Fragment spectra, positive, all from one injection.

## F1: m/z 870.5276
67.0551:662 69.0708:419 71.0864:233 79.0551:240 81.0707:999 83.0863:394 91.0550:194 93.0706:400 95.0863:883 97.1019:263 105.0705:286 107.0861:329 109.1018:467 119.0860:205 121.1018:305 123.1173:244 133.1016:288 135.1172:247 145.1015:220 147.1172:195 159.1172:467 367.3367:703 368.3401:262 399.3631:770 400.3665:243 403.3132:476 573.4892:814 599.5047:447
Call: Low-mass fragments fit 147.1172 C11H15+, 135.1172 C10H15+, 133.1016 C10H13+, 123.1173 C9H15+, 121.1018 C9H13+, 119.0860 C9H11+, 109.1018 C8H13+, 107.0861 C8H11+, 105.0705 C8H9+, 97.1019 C7H13+, 95.0863 C7H11+, 93.0706 C7H9+, 91.0550 C7H7+, 83.0863 C6H11+, 81.0707 C6H9+, 79.0551 C6H7+, 71.0864 C5H11+, 69.0708 C5H9+, 67.0551 C5H7+. Commonly read as 91.0550 (benzyl or tropylium), though other structures fit. No formula scored well. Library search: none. RT = 949 s

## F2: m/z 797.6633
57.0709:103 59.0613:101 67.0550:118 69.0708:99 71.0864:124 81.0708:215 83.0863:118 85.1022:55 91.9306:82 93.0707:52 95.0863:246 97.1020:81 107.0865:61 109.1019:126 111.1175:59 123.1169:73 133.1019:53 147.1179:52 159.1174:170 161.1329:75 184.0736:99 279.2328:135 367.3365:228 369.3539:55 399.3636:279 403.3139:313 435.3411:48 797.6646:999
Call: Low-mass fragments fit 159.1174 C12H15+, 147.1179 C11H15+, 133.1019 C10H13+, 111.1175 C8H15+, 109.1019 C8H13+, 107.0865 C8H11+, 97.1020 C7H13+, 95.0863 C7H11+, 93.0707 C7H9+, 85.1022 C6H13+, 83.0863 C6H11+, 81.0708 C6H9+, 71.0864 C5H11+, 69.0708 C5H9+, 67.0550 C5H7+, 59.0613 C2H7N2+, 57.0709 C4H9+. No formula scored well. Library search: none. RT = 949 s

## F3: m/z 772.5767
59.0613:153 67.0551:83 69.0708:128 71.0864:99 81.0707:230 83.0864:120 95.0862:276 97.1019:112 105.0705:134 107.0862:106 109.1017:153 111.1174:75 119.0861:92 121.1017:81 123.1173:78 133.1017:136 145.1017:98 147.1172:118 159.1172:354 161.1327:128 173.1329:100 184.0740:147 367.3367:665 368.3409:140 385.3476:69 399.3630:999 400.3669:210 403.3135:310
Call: Low-mass fragments fit 147.1172 C11H15+, 145.1017 C11H13+, 133.1017 C10H13+, 123.1173 C9H15+, 121.1017 C9H13+, 119.0861 C9H11+, 111.1174 C8H15+, 109.1017 C8H13+, 107.0862 C8H11+, 105.0705 C8H9+, 97.1019 C7H13+, 95.0862 C7H11+, 83.0864 C6H11+, 81.0707 C6H9+, 71.0864 C5H11+, 69.0708 C5H9+, 67.0551 C5H7+, 59.0613 C2H7N2+. No formula scored well. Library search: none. RT = 950 s

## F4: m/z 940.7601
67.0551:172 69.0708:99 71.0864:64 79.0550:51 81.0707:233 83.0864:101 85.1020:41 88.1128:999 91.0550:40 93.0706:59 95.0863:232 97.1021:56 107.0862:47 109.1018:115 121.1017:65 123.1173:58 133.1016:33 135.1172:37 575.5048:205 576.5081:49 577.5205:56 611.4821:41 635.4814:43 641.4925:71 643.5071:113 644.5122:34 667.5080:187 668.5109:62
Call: Low-mass fragments fit 123.1173 C9H15+, 121.1017 C9H13+, 109.1018 C8H13+, 97.1021 C7H13+, 95.0863 C7H11+, 93.0706 C7H9+, 88.1128 C5H14N+, 83.0864 C6H11+, 81.0707 C6H9+, 79.0550 C6H7+, 71.0864 C5H11+, 69.0708 C5H9+, 67.0551 C5H7+. No formula scored well. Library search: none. RT = 951 s

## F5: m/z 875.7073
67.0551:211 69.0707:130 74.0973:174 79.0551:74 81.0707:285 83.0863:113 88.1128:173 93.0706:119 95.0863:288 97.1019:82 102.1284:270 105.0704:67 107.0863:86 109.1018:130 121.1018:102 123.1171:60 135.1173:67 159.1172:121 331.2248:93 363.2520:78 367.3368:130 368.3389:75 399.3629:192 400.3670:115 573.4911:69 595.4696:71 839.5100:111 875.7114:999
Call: Best ion formula, uncertain: C55H96NaO6+. RT = 951 s.
Assigned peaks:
67.0551 C5H7+
69.0707 C5H9+
79.0551 C6H7+
81.0707 C6H9+
83.0863 C6H11+
93.0706 C7H9+
95.0863 C7H11+
97.1019 C7H13+
105.0704 C8H9+
107.0863 C8H11+
109.1018 C8H13+
121.1018 C9H13+
123.1171 C9H15+
135.1173 C10H15+
159.1172 C12H15+
331.2248 C19H32NaO3+
363.2520 C20H36NaO4+
595.4696 C37H64NaO4+
875.7114 C55H96NaO6+ (precursor)

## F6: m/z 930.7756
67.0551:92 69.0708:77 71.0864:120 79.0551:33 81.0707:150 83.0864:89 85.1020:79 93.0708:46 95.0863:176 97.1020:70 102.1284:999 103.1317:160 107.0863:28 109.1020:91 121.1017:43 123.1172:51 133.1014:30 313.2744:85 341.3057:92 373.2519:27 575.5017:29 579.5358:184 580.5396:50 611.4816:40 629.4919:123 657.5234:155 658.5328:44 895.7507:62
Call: Low-mass fragments fit 123.1172 C9H15+, 109.1020 C8H13+, 102.1284 C6H16N+, 97.1020 C7H13+, 95.0863 C7H11+, 85.1020 C6H13+, 83.0864 C6H11+, 81.0707 C6H9+, 71.0864 C5H11+, 69.0708 C5H9+, 67.0551 C5H7+. No formula scored well. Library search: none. RT = 951 s

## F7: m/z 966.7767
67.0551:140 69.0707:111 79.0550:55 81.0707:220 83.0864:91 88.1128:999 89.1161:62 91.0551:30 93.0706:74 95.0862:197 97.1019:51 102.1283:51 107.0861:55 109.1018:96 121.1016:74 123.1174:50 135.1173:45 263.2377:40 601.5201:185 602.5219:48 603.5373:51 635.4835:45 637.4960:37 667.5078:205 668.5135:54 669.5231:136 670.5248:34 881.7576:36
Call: Low-mass fragments fit 123.1174 C9H15+, 121.1016 C9H13+, 109.1018 C8H13+, 107.0861 C8H11+, 102.1283 C6H16N+, 97.1019 C7H13+, 95.0862 C7H11+, 93.0706 C7H9+, 88.1128 C5H14N+, 83.0864 C6H11+, 81.0707 C6H9+, 79.0550 C6H7+, 69.0707 C5H9+, 67.0551 C5H7+. No formula scored well. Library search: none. RT = 952 s

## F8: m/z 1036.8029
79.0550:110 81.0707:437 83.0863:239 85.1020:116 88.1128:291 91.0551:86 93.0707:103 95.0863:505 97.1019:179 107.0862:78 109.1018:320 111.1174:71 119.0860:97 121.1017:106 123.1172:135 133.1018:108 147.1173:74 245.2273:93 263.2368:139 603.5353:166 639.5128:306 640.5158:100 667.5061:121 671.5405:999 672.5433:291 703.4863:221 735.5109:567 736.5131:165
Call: Low-mass fragments fit 147.1173 C11H15+, 133.1018 C10H13+, 123.1172 C9H15+, 121.1017 C9H13+, 119.0860 C9H11+, 111.1174 C8H15+, 109.1018 C8H13+, 107.0862 C8H11+, 97.1019 C7H13+, 95.0863 C7H11+, 93.0707 C7H9+, 91.0551 C7H7+, 88.1128 C5H14N+, 85.1020 C6H13+, 83.0863 C6H11+, 81.0707 C6H9+, 79.0550 C6H7+. No formula scored well. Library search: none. RT = 952 s

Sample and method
Organism or sample type: Homo sapiens
Acquired on: Q-Exactive
Preparation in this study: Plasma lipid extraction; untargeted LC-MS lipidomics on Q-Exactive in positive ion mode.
Sample metadata: method: positive mode LC-MS, Q-Exactive; material: plasma; clinical group: normal control
Title: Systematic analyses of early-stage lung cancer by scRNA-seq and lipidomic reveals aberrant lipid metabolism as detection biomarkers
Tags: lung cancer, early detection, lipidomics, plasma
